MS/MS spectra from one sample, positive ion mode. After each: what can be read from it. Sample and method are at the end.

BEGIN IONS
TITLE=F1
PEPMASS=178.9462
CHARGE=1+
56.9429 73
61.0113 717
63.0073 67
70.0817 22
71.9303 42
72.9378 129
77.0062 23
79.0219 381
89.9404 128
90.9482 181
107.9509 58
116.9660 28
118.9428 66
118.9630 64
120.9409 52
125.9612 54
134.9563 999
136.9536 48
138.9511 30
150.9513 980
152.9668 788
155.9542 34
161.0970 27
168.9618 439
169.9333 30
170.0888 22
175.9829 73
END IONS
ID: Reads as inorganic or metal-containing ion. Elutes at 48 s.

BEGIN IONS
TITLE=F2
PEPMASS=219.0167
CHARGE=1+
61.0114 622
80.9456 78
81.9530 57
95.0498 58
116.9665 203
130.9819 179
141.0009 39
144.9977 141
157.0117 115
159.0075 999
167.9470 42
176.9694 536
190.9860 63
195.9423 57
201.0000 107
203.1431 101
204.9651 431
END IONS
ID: Neutral losses: C3H6 to 176.9694. Elutes at 49 s.

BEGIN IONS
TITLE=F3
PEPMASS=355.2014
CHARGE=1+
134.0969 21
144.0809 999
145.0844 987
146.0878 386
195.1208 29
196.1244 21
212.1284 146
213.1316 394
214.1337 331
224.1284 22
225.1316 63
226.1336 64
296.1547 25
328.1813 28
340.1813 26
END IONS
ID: Fragments: 212.1284 C11H18NO3+, 144.0809 C10H10N+. Ion formula C21H27N2O3+; adduct and structure open. Some main peaks are unassigned, so the spectrum may be mixed. Elutes at 217 s.

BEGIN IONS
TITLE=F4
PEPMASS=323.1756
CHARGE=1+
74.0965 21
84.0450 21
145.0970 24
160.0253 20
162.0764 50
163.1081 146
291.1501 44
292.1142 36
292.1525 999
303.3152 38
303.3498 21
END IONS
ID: Likely Akuammicine, CC=C1CN2CCC34C(=C(C(=O)OC)C1CC23)Nc1ccccc14 (C20H22N2O2, [M+H]+). Some main peaks are unassigned, so the spectrum may be mixed. Elutes at 262 s.

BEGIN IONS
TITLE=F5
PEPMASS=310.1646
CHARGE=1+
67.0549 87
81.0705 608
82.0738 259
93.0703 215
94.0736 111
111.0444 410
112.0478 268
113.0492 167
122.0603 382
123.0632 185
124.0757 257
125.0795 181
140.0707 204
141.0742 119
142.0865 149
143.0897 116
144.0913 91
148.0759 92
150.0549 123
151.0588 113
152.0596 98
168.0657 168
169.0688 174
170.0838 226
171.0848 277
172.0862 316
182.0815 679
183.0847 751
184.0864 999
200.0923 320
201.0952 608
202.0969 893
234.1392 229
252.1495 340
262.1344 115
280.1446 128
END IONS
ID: Ion formula C16H24NO5+; adduct and structure open. This scan alone may not settle the call. Elutes at 293 s.

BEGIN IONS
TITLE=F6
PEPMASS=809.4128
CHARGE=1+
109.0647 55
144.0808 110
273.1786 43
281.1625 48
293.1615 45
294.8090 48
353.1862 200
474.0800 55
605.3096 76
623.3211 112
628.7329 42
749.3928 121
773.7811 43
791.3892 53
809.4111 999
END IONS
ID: Ion formula C39H63NNaO15+; adduct and structure open. The selected precursor is its M+1 isotope peak. Elutes at 322 s.

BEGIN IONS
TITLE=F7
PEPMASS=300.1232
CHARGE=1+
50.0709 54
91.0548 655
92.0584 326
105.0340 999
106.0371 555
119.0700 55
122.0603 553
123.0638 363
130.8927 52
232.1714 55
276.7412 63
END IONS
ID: Small ions: 122.0603 C7H8NO+, 91.0548 C7H7+. Commonly read as 91.0548 (benzyl or tropylium), though other structures fit. Elutes at 377 s.

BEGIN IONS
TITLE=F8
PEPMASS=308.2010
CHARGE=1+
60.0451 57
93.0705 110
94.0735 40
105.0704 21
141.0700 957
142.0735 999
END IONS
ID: Ion formula C21H26NO+; adduct and structure open. Likely class: Naphthalenes. Elutes at 409 s.

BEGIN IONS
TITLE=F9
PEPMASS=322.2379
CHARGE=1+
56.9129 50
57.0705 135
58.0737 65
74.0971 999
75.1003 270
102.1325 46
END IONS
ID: Peaks explained: 74.0971 C4H12N+, 57.0705 C4H9+. Tentative composition C19H32NO3+. Elutes at 447 s.

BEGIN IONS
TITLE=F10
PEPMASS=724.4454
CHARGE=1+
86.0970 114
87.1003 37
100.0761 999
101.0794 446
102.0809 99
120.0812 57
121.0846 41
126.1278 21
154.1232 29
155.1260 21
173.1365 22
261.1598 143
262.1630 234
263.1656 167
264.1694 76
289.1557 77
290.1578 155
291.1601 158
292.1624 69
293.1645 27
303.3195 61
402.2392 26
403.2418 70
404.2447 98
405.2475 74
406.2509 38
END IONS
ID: Small ions: 120.0812 C8H10N+, 100.0761 C5H10NO+, 86.0970 C5H12N+. Elutes at 457 s.

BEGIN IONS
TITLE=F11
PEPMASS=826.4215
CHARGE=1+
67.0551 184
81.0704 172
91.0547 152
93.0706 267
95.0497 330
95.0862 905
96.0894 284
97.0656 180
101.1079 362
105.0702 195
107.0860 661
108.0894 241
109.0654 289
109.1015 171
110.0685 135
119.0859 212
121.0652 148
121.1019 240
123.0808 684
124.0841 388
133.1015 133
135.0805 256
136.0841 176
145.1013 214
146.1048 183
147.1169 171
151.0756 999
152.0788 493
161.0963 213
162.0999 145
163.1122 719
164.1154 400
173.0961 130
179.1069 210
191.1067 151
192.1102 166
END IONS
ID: Small ions: 163.1122 C11H15O+, 151.0756 C9H11O2+, 95.0862 C7H11+. Elutes at 462 s.

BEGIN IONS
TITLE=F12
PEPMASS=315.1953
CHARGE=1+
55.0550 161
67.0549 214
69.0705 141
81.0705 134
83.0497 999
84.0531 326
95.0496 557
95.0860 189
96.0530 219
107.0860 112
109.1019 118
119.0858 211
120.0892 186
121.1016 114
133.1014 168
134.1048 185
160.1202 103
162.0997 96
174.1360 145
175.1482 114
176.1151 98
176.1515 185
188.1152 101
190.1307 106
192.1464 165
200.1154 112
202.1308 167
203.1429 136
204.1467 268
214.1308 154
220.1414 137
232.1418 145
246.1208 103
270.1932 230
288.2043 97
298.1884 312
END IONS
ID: Main product ions: 95.0496 C6H7O+, 83.0497 C5H7O+. Tentative composition C20H27O3+. Elutes at 552 s.

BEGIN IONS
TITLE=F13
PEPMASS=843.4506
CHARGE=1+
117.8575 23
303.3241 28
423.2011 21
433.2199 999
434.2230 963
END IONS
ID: Tentative composition C44H68NaO14+. Likely class: Prenol lipids. Elutes at 554 s.

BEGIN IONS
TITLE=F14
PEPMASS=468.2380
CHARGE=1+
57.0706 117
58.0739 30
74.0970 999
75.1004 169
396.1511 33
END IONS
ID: Tentative formulas, best first: C27H34NO6+, score 0.39. Small ions: 74.0970 C4H12N+. Elutes at 579 s.

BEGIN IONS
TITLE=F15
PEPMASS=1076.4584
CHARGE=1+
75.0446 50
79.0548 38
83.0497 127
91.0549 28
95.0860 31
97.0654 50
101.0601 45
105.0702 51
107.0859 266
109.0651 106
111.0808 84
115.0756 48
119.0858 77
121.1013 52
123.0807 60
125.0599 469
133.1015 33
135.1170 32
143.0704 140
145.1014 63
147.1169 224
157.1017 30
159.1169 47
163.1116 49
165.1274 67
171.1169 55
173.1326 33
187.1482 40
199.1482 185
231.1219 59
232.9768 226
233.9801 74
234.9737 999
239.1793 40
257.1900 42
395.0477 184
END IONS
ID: Ion formula C52H78Cl2NO18+; adduct and structure open. The selected precursor is its M+2 isotope peak. Elutes at 589 s.

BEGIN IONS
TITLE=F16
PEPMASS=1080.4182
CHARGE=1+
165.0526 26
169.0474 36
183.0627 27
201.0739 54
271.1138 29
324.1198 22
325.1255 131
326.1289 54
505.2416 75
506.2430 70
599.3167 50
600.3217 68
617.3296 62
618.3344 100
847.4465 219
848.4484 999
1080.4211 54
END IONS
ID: [M+Na]+ of C52H74Cl2O18; a weak lead is CCc1c(Cl)c(O)c(Cl)c(O)c1C(=O)OC1C(C)OC(OCC2=CC=CCC(O)C(C)=CC(CC)C(OC3OC(C)(C)C(OC(=O)C(C)C)C(O)C3O)C(C)=CC(C)=CCC(C(C)O)OC2=O)C(CO)C1O or something close to it. The selected precursor is its M+1 isotope peak. Elutes at 589 s.

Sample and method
Instrument: Q Exactive HF
Preparation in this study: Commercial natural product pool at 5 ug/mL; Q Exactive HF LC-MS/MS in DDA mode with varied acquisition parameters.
Run details: dose: 5 ug/mL; method: DDA, monoisotopic selection off; material: commercial natural products pool
Title: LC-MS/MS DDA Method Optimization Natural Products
